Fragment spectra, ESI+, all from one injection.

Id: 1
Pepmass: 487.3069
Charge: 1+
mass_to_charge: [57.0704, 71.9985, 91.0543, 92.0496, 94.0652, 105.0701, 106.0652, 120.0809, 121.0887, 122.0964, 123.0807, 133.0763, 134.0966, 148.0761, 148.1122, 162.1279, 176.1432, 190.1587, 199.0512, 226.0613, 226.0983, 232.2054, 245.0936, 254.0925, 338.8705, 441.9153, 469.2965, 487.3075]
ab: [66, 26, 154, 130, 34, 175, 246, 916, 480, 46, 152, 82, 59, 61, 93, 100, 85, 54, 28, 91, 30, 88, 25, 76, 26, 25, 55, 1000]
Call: Ion formula probably C30H39N4O2+. It comes off at 9.8 min.
Peak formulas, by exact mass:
57.0704: C4H9+
91.0543: C7H7+
92.0496: C6H6N+
105.0701: C8H9+
106.0652: C7H8N+
120.0809: C8H10N+
121.0887: C8H11N+•
122.0964: C8H12N+
123.0807: C8H11O+
133.0763: C8H9N2+
134.0966: C9H12N+
148.0761: C9H10NO+
148.1122: C10H14N+
162.1279: C11H16N+
176.1432: C12H18N+
190.1587: C13H20N+
226.0613: C12H8N3O2+
254.0925: C14H12N3O2+
469.2965: C30H37N4O+ (loss of H2O)
487.3075: precursor

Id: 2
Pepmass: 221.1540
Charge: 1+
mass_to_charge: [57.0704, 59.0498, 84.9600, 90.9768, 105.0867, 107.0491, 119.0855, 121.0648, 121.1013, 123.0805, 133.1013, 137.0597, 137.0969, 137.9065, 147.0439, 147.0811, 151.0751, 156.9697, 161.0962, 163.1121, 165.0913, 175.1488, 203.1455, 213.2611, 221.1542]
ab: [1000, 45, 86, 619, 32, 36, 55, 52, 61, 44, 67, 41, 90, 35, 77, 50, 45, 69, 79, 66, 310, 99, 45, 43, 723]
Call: [M+H]+ of C14H20O2, probably 2,6-Di-tert-butyl-1,4-benzoquinone, CC(C)(C)C1=CC(=O)C=C(C(C)(C)C)C1=O. Likely class: Prenol lipids. It comes off at 6.1 min.
Possible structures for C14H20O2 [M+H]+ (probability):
2,6-Di-tert-butyl-1,4-benzoquinone, CC(C)(C)C1=CC(=O)C=C(C(C)(C)C)C1=O, p=0.77
CC(C)(C)C1=CC(=O)C(C(C)(C)C)=CC1=O, p=0.08
none of these, p=0.15
Peak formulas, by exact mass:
57.0704: C4H9+ from *C(C)(C)C
59.0498: C3H7O+
119.0855: C9H11+
121.0648: C8H9O+
121.1013: C9H13+
123.0805: C8H11O+ (loss of C6H10O)
133.1013: C10H13+ (loss of C4H8O2)
137.0597: C8H9O2+ (loss of C6H12)
137.0969: C9H13O+ (loss of C5H8O)
147.0811: C10H11O+ (loss of C4H10O)
151.0751: C9H11O2+ (loss of C5H10)
161.0962: C11H13O+ (loss of C3H8O)
163.1121: C11H15O+ (loss of C3H6O)
165.0913: C10H13O2+ from *C1=CC(=O)C=C(C(C)(C)C)C1=O
175.1488: C13H19+ (loss of CH2O2)
221.1542: precursor

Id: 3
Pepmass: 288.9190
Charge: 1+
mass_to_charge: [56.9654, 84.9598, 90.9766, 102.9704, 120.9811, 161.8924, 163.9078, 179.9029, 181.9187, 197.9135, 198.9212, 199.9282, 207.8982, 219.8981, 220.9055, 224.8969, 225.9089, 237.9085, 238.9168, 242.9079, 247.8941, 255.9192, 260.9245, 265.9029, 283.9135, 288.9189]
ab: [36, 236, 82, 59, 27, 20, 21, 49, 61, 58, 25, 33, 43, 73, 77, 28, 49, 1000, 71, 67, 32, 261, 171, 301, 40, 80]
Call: Reads as inorganic or metal-containing ion. It comes off at 12.0 min.

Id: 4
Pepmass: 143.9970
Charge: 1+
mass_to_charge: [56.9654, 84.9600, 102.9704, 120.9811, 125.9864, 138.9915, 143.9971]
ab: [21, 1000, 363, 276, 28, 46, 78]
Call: Reads as calcium adduct ion (CaC4H5N2Na+). It comes off at 2.2 min.

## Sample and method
Mass spectrometer: Q Exactive
This injection: run type: blank
Dataset: Cheese culture extracts 20190516
MassIVE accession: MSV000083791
